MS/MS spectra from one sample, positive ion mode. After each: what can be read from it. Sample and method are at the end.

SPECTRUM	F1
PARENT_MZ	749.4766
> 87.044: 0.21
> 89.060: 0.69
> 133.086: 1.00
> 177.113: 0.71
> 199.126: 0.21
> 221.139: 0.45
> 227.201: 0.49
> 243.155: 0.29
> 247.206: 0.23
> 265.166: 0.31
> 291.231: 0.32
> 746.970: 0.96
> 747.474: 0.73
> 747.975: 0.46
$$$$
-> Small ions: 89.060 C4H9O2+, 87.044 C4H7O2+. Formula: undetermined. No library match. Retention time: 6.2 min.

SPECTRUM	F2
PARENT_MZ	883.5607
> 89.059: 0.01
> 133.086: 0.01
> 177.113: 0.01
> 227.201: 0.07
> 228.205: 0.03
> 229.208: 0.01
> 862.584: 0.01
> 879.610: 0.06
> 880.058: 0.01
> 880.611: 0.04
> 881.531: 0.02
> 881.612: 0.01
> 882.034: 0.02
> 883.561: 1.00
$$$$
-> Tentatively CCCCCCCCCCCC(=O)OCCOCCOCCOCCOCCOCCOCCOCCOCCOCCOCCOCCOCCOCCOCCO or a related isomer (C42H84O17, [M+Na]+). Retention time: 6.2 min.

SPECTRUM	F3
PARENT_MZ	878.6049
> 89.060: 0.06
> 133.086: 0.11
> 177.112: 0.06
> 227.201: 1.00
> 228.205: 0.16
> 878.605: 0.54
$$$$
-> [M+NH4]+ of C42H84O17; probably CCCCCCCCCCCC(=O)OCCOCCOCCOCCOCCOCCOCCOCCOCCOCCOCCOCCOCCOCCOCCO or a near isomer. Likely class: Fatty Acyls. Retention time: 6.2 min.
Chance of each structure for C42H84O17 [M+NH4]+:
  CCCCCCCCCCCC(=O)OCCOCCOCCOCCOCCOCCOCCOCCOCCOCCOCCOCCOCCOCCOCCO 0.76
  none of these 0.24
Assigned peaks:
  89.060: C4H9O2+
  227.201: C14H27O2+
  878.605: precursor

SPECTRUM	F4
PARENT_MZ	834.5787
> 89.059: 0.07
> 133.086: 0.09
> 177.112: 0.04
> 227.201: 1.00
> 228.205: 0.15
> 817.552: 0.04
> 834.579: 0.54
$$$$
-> [M+NH4]+ of C40H80O16; probably CCCCCCCCCCCC(=O)OCCOCCOCCOCCOCCOCCOCCOCCOCCOCCOCCOCCOCCOCCO or a near isomer. Retention time: 6.2 min.
Chance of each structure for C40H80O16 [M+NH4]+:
  CCCCCCCCCCCC(=O)OCCOCCOCCOCCOCCOCCOCCOCCOCCOCCOCCOCCOCCOCCO 0.76
  none of these 0.24
Assigned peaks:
  89.059: C4H9O2+
  227.201: C14H27O2+
  834.579: precursor

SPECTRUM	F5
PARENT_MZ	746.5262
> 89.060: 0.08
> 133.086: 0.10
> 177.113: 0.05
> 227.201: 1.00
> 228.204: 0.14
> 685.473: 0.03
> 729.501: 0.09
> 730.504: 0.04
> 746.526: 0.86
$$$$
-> [M+NH4]+ of C36H72O14; probably CCCCCCCCCCCC(=O)OCCOCCOCCOCCOCCOCCOCCOCCOCCOCCOCCOCCO or a near isomer. Retention time: 6.2 min.
Chance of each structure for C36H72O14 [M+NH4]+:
  CCCCCCCCCCCC(=O)OCCOCCOCCOCCOCCOCCOCCOCCOCCOCCOCCOCCO 0.72
  none of these 0.28
Assigned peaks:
  89.060: C4H9O2+
  227.201: C14H27O2+
  729.501: C36H73O14+ loss of NH3
  746.526: precursor

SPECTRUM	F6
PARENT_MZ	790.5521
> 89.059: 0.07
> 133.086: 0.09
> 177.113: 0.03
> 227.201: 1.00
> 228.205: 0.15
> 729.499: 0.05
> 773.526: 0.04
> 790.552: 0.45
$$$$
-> [M+NH4]+ of C38H76O15; probably CCCCCCCCCCCC(=O)OCCOCCOCCOCCOCCOCCOCCOCCOCCOCCOCCOCCOCCO or a near isomer. Retention time: 6.2 min.
Chance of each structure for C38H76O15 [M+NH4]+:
  CCCCCCCCCCCC(=O)OCCOCCOCCOCCOCCOCCOCCOCCOCCOCCOCCOCCOCCO 0.74
  none of these 0.26
Assigned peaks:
  89.059: C4H9O2+
  227.201: C14H27O2+
  729.499: C36H73O14+ loss of C2H7NO
  773.526: C38H77O15+ loss of NH3
  790.552: precursor

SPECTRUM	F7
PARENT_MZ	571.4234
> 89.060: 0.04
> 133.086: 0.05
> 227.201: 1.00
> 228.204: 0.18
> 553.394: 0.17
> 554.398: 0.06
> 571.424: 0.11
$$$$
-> Candidate ion formulas, none certain: C36H56N2NaO2+ 0.09. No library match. Retention time: 6.3 min.

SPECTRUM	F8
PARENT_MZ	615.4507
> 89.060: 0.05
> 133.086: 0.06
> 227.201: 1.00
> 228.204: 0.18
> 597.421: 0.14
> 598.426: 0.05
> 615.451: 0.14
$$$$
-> Small ions: 89.060 C4H9O2+. Formula: undetermined. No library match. Retention time: 6.3 min.

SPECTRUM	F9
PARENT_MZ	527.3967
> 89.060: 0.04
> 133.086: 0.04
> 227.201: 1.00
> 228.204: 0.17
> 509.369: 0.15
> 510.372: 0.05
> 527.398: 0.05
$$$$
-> Candidate ion formulas, none certain: C31H51N4O3+ 0.47. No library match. Retention time: 6.3 min.

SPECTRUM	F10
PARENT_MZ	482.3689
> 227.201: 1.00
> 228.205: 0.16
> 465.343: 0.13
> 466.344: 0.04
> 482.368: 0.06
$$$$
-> [M+NH4]+ of C24H48O8; probably CCCCCCCCCCCC(=O)OCCOCCOCCOCCOCCOCCO or a near isomer. Retention time: 6.3 min.
Chance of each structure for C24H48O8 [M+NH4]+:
  CCCCCCCCCCCC(=O)OCCOCCOCCOCCOCCOCCO 0.77
  none of these 0.23
Assigned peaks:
  227.201: C14H27O2+
  465.343: C24H49O8+ loss of NH3
  482.368: precursor

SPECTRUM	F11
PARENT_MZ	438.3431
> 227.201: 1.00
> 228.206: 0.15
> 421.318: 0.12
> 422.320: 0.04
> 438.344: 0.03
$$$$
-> [M+NH4]+ of C22H44O7; probably CCCCCCCCCCCC(=O)OCCOCCOCCOCCOCCO or a near isomer. Retention time: 6.3 min.
Chance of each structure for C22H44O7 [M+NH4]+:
  CCCCCCCCCCCC(=O)OCCOCCOCCOCCOCCO 0.75
  none of these 0.25
Assigned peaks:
  227.201: C14H27O2+
  438.344: precursor

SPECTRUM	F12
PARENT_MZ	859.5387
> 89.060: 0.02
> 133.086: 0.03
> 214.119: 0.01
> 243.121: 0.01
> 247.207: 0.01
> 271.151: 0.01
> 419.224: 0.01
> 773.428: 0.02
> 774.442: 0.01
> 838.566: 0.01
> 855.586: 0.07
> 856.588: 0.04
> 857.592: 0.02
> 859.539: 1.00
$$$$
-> Best ion formula, uncertain: C43H80NaO15+. Retention time: 6.3 min.

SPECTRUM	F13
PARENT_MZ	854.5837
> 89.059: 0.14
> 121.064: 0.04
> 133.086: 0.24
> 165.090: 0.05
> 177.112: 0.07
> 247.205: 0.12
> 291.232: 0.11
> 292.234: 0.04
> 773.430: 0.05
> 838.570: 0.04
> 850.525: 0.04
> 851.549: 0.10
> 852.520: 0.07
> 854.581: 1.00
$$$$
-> Tentatively CCCCCCCCCc1ccc(OCCOCCOCCOCCOCCOCCOCCOCCOCCOCCOCCOCCOCCOCCO)cc1 or a related isomer (C43H80O15, [M+NH4]+). Retention time: 6.3 min.
Chance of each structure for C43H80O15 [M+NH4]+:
  CCCCCCCCCc1ccc(OCCOCCOCCOCCOCCOCCOCCOCCOCCOCCOCCOCCOCCOCCO)cc1 0.41
  CCCCCCC(C)(C)c1ccc(OCCOCCOCCOCCOCCOCCOCCOCCOCCOCCOCCOCCOCCOCCO)cc1 0.19
  none of these 0.40
Assigned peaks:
  89.059: C4H9O2+
  121.064: C8H9O+
  247.205: C17H27O+
  291.232: C19H31O2+
  854.581: precursor

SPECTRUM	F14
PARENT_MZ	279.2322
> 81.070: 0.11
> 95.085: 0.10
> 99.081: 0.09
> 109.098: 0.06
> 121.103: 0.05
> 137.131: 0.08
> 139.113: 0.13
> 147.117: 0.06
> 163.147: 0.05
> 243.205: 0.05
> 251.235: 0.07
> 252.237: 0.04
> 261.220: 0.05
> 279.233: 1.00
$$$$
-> Ion formula C18H31O2+; adduct and structure open. Retention time: 6.3 min.

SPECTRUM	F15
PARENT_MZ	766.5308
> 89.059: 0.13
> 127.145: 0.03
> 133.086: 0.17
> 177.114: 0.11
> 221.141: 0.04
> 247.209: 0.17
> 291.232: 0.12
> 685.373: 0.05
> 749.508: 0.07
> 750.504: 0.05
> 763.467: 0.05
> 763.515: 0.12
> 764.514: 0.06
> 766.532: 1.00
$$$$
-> Best ion formula, uncertain: C39H76NO13+. This scan alone may not settle the call. Retention time: 6.3 min.

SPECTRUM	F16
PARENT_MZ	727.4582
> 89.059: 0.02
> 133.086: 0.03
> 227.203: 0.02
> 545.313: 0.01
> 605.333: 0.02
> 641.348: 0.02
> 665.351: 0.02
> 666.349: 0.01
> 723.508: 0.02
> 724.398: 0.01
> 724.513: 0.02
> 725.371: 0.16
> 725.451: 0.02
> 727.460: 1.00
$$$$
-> Best ion formula, uncertain: C37H68NaO12+. Another ion of the same compound would help confirm this. Retention time: 6.3 min.

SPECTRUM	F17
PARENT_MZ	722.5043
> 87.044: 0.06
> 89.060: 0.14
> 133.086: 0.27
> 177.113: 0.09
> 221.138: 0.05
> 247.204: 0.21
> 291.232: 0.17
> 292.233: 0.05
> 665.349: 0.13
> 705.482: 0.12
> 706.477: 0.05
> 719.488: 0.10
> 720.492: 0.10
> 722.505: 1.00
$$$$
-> Tentatively CCCCCCCCCc1ccc(OCCOCCOCCOCCOCCOCCOCCOCCOCCOCCOCCO)cc1 (C37H68O12, [M+NH4]+). Retention time: 6.4 min.

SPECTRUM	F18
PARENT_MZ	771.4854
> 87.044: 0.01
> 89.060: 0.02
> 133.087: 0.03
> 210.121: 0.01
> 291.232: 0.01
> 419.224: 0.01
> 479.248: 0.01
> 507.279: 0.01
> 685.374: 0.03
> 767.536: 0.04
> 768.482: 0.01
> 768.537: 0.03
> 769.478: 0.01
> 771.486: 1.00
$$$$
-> Best ion formula, uncertain: C39H72NaO13+. Retention time: 6.4 min.

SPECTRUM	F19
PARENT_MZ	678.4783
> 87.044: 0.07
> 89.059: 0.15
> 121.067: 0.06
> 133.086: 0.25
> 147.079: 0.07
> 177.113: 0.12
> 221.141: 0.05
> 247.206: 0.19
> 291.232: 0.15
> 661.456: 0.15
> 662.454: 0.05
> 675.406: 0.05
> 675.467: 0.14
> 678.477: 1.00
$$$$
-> Best ion formula, uncertain: C35H68NO11+. Retention time: 6.4 min.
Assigned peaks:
  87.044: C4H7O2+
  89.059: C4H9O2+
  221.141: C13H19NO2+•
  247.206: C17H27O+
  291.232: C19H31O2+
  678.477: precursor

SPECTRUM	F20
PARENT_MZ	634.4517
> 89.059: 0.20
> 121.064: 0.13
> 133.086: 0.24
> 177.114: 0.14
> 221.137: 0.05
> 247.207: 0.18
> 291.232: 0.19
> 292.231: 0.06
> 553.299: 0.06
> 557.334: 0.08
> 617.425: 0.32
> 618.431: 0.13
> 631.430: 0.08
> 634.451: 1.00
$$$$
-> Tentatively Nonoxynol-9, CCCCCCCCCc1ccc(OCCOCCOCCOCCOCCOCCOCCOCCOCCO)cc1 (C33H60O10, [M+NH4]+). Retention time: 6.4 min.
Chance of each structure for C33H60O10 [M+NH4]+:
  Nonoxynol-9, CCCCCCCCCc1ccc(OCCOCCOCCOCCOCCOCCOCCOCCOCCO)cc1 0.56
  none of these 0.44
Assigned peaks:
  89.059: C4H9O2+
  247.207: C17H27O+
  291.232: C19H31O2+
  617.425: C33H61O10+ loss of NH3
  634.451: precursor

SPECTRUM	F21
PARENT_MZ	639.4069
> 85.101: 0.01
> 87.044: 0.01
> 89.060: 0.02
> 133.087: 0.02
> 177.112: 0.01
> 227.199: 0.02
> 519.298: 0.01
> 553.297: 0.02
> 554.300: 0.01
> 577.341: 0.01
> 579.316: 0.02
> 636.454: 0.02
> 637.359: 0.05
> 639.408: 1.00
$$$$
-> Best ion formula, uncertain: C33H60NaO10+. Another ion of the same compound would help confirm this. Retention time: 6.4 min.

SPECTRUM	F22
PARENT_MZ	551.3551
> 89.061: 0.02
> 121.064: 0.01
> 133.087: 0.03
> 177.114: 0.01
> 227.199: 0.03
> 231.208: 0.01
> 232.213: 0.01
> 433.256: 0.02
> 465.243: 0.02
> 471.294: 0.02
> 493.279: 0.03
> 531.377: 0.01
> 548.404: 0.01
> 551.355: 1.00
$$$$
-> Best ion formula, uncertain: C29H52NaO8+. Another ion of the same compound would help confirm this. Retention time: 6.4 min.

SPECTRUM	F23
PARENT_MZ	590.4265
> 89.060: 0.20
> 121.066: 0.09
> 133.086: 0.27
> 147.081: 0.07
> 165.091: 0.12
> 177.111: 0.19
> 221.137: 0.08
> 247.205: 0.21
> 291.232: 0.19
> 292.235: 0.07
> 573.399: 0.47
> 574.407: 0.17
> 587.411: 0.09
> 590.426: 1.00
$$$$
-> Tentatively CCCCCCCCCc1ccc(OCCOCCOCCOCCOCCOCCOCCOCCO)cc1 or a related isomer (C31H56O9, [M+NH4]+). Retention time: 6.4 min.
Chance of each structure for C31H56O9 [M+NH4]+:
  CCCCCCC(C)(C)c1ccc(OCCOCCOCCOCCOCCOCCOCCOCCO)cc1 0.19
  CCCCCCCCCc1ccc(OCCOCCOCCOCCOCCOCCOCCOCCO)cc1 0.18
  none of these 0.63
Assigned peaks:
  121.066: C8H9O+
  147.081: C10H11O+
  165.091: C10H13O2+
  291.232: C19H31O2+
  573.399: C31H57O9+ loss of NH3
  590.426: precursor

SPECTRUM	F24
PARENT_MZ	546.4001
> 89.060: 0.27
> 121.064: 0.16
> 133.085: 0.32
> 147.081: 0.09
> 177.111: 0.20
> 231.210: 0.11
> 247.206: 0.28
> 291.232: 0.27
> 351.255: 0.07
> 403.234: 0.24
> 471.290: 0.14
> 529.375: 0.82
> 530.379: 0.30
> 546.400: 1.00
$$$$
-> Tentatively CCCCCCCCCc1ccc(OCCOCCOCCOCCOCCOCCOCCO)cc1 or a related isomer (C29H52O8, [M+NH4]+). Retention time: 6.4 min.
Chance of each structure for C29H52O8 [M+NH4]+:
  CCCCCCC(C)(C)c1ccc(OCCOCCOCCOCCOCCOCCOCCO)cc1 0.21
  CCCCCCCCCc1ccc(OCCOCCOCCOCCOCCOCCOCCO)cc1 0.12
  none of these 0.67
Assigned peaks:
  121.064: C8H9O+
  147.081: C10H11O+
  231.210: C17H27+
  247.206: C17H27O+
  291.232: C19H31O2+
  403.234: C20H35O8+
  529.375: C29H53O8+ loss of NH3
  546.400: precursor

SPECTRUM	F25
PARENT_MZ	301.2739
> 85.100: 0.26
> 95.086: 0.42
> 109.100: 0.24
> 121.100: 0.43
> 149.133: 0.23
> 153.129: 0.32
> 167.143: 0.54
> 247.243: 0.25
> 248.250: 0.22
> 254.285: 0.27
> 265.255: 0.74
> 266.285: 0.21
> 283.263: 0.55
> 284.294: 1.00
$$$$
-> Neutral losses: H2O to 283.263, 3 H2O to 247.243. Formula: undetermined. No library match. Retention time: 6.5 min.

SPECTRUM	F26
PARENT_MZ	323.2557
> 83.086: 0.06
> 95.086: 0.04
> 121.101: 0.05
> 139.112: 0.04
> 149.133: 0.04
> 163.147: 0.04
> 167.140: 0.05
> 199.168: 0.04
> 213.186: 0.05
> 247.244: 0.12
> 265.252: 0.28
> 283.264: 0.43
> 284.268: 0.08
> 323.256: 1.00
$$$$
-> Best ion formula, uncertain: C18H36NaO3+. Retention time: 6.5 min.
Assigned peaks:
  83.086: C6H11+
  95.086: C7H11+
  121.101: C9H13+
  139.112: C9H15O+
  149.133: C11H17+
  163.147: C12H19+
  167.140: C9H20NaO+
  213.186: C13H25O2+
  265.252: C18H33O+ loss of H3NaO2
  283.264: C18H35O2+ loss of HNaO
  323.256: precursor

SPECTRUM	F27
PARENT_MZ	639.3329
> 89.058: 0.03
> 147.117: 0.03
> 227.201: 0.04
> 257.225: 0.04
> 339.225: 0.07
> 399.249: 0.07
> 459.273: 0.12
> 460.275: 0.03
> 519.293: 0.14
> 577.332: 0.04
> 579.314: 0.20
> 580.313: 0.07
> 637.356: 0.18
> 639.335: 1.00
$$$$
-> Small ions: 147.117 C11H15+. Formula: undetermined. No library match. Retention time: 6.5 min.

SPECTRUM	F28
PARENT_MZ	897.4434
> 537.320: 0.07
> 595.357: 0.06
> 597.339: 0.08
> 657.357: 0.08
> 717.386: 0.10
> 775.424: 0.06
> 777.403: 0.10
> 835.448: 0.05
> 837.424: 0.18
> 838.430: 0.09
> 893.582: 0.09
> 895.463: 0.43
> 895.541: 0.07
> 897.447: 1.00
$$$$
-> Best ion formula, uncertain: C43H70NaO18+. This scan alone may not settle the call. Retention time: 6.5 min.

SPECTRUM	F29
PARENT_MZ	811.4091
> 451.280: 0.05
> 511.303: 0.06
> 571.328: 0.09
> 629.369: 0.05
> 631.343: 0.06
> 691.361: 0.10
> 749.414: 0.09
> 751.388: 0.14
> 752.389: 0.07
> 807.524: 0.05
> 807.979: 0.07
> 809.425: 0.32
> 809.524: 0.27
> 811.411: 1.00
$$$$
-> Best ion formula, uncertain: C39H64NaO16+. This scan alone may not settle the call. Retention time: 6.5 min.

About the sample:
Source: Homo sapiens
Instrument: maXis impact HD
Material: stool (fecal swab)
Method: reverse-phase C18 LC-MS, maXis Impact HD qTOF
Extract: 90% ethanol-water
Dataset: American Gut Phase 1 - Metabolomics
Keywords: human, stool, fecal, metabolome
